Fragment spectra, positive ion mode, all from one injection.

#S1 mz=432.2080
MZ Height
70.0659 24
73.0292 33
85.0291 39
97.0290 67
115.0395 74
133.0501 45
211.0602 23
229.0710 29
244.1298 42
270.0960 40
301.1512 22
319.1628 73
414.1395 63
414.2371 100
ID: By mass alone: 133.0501 C5H9O4+, 115.0395 C5H7O3+, 97.0290 C5H5O2+, 85.0291 C4H5O2+, 73.0292 C3H5O2+, 70.0659 C4H8N+. Possible markers: 70.0659 (proline immonium). RT = 2.6 min

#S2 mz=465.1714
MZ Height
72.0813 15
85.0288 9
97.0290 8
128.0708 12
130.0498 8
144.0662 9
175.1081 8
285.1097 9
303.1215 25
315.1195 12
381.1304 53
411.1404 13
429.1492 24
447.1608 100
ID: Neutral losses: C6H10O5 to 303.1215. By mass alone: 144.0662 C6H10NO3+, 130.0498 C5H8NO3+, 128.0708 C6H10NO2+, 97.0290 C5H5O2+, 85.0288 C4H5O2+, 72.0813 C4H10N+. RT = 2.6 min

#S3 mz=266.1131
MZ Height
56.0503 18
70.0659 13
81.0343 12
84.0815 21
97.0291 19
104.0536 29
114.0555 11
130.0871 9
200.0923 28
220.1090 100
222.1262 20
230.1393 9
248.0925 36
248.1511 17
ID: Neutral losses: CH2O2 to 220.1090. By mass alone: 130.0871 C6H12NO2+, 114.0555 C5H8NO2+, 97.0291 C5H5O2+, 84.0815 C5H10N+, 81.0343 C5H5O+, 70.0659 C4H8N+, 56.0503 C3H6N+. Possible markers: 84.0815 (lysine or pipecolate immonium). RT = 2.7 min

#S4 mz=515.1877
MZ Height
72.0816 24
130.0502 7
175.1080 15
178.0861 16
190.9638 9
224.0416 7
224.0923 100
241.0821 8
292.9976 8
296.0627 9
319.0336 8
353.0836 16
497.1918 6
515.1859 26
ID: By mass alone: 130.0502 C5H8NO3+, 72.0816 C4H10N+. RT = 2.6 min

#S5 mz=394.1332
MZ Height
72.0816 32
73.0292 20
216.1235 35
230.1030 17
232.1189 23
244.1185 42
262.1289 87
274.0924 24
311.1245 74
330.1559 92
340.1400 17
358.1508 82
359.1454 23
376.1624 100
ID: By mass alone: 73.0292 C3H5O2+, 72.0816 C4H10N+. RT = 2.6 min

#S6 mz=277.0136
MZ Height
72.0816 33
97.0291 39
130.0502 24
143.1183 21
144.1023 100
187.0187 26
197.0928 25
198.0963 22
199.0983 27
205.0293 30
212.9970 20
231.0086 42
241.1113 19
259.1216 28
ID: Neutral losses: CH2O2 to 231.0086. By mass alone: 130.0502 C5H8NO3+, 97.0291 C5H5O2+, 72.0816 C4H10N+. RT = 2.6 min

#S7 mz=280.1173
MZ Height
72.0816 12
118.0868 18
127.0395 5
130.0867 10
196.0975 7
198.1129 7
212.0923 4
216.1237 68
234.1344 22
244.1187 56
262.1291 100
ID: Best ion formula, uncertain: C14H18NO5+. Another ion of the same compound would help confirm this. RT = 2.7 min

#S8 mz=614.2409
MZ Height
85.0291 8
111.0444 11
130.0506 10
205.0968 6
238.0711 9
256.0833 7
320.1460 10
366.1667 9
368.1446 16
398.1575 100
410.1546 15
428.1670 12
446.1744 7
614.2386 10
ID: By mass alone: 130.0506 C5H8NO3+, 111.0444 C6H7O2+, 85.0291 C4H5O2+. RT = 2.6 min

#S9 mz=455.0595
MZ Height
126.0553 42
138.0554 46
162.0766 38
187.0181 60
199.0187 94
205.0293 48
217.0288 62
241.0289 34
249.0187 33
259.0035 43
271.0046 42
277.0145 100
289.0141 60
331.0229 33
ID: By mass alone: 138.0554 C7H8NO2+, 126.0553 C6H8NO2+. RT = 2.6 min

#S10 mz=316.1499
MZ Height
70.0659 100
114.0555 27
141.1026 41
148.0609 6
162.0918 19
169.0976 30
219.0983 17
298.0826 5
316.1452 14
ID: [M+H]+ of C13H21N3O6; a weak lead is Pro-Ala-Glu, CC(NC(=O)C1CCCN1)C(=O)NC(CCC(=O)O)C(=O)O or something close to it. RT = 2.6 min.
Peak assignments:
- m/z 219.0983 C8H15N2O5+
- m/z 169.0976 C8H13N2O2+
- m/z 162.0918 C10H12NO+
- m/z 148.0609 C5H10NO4+
- m/z 141.1026 C7H13N2O+
- m/z 114.0555 C5H8NO2+
- m/z 70.0659 C4H8N+
Structure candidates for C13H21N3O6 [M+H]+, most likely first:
- Pro-Ala-Glu, CC(NC(=O)C1CCCN1)C(=O)NC(CCC(=O)O)C(=O)O 0.16
- something else 0.84

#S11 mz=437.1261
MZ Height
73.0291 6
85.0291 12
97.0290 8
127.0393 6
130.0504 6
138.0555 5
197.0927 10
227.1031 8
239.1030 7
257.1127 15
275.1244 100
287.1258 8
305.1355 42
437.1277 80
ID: By mass alone: 130.0504 C5H8NO3+, 127.0393 C6H7O3+, 97.0290 C5H5O2+, 85.0291 C4H5O2+, 73.0291 C3H5O2+. RT = 2.6 min

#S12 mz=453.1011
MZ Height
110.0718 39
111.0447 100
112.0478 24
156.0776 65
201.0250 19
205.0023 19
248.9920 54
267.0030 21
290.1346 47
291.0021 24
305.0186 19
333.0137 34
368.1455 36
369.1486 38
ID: By mass alone: 156.0776 C6H10N3O2+, 111.0447 C6H7O2+, 110.0718 C5H8N3+. Possible markers: 110.0718 (histidine immonium). RT = 2.6 min

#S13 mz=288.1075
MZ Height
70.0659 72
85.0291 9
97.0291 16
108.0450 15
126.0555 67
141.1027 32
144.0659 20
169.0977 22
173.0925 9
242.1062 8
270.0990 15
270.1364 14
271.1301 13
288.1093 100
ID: C12H18NO7+; most likely C12H17NO7 as [M+H]+. No structure assigned. This scan alone may not settle the call. RT = 2.7 min.
Peak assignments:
- m/z 288.1093 C12H18NO7+ precursor
- m/z 270.0990 C12H16NO6+
- m/z 144.0659 C6H10NO3+
- m/z 126.0555 C6H8NO2+
- m/z 108.0450 C6H6NO+
- m/z 97.0291 C5H5O2+
- m/z 85.0291 C4H5O2+
- m/z 70.0659 C4H8N+

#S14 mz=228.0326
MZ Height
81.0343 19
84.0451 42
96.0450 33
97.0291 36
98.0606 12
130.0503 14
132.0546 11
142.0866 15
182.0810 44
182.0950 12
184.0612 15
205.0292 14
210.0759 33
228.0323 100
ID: By mass alone: 130.0503 C5H8NO3+, 98.0606 C5H8NO+, 97.0291 C5H5O2+, 96.0450 C5H6NO+, 84.0451 C4H6NO+, 81.0343 C5H5O+. Possible markers: 84.0451 (glutamate or glutamine fragment). RT = 2.7 min

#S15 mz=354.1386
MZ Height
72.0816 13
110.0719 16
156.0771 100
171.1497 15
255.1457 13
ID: Best ion formula, uncertain: C13H24NO10+. Another ion of the same compound would help confirm this. RT = 2.6 min

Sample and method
Source given for the study: cereal vinegar sediment (food)
MS platform: Q Exactive HF-X
Study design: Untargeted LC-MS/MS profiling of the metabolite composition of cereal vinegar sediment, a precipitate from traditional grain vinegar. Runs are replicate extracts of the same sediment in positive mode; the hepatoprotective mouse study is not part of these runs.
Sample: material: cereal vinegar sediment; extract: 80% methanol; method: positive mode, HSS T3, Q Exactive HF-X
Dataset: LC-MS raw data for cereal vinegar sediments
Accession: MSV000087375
